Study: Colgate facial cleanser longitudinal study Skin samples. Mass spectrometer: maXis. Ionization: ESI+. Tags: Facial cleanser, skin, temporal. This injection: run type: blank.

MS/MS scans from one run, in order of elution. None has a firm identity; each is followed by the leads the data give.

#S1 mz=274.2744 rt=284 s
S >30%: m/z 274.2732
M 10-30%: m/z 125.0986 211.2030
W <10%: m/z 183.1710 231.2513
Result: Ion formula C16H36NO2+; adduct and structure open. A better scan would help confirm this.

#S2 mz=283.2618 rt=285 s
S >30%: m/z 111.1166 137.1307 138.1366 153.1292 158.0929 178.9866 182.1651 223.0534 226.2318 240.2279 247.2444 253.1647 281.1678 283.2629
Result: Ion formula probably C18H35O2+. A better scan would help confirm this. Some main peaks are unassigned, so the spectrum may be mixed.

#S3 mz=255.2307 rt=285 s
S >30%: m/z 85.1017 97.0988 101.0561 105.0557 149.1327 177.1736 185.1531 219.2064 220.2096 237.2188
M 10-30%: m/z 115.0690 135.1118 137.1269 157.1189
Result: Likely formula C16H30O2 ([M+H]+, ion C16H31O2+). Some main peaks are unassigned, so the spectrum may be mixed.

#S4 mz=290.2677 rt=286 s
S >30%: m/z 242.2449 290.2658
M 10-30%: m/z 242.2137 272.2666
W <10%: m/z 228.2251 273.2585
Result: Ion formula probably C16H36NO3+. A better scan would help confirm this.

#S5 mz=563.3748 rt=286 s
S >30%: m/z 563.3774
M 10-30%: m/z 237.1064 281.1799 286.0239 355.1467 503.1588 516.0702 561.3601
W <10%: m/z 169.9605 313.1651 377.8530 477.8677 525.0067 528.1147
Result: Ion formula probably C27H56NaO10+. Another ion of the same compound would help confirm this.

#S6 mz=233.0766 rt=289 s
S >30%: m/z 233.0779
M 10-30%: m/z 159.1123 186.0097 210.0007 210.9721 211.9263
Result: Ion formula probably C11H14NaO4+. A better scan would help confirm this.

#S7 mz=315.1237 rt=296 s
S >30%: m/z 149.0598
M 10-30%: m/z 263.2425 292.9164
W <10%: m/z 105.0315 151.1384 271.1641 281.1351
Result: Ion formula probably C18H19O5+. A better scan would help confirm this. (p = 0.83).
Fragment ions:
149.0598: C9H9O2+

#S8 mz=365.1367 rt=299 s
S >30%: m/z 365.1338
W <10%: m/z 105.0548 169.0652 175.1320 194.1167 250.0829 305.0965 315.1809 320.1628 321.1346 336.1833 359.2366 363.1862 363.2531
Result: Ion formula probably C20H22NaO5+. Another ion of the same compound would help confirm this.
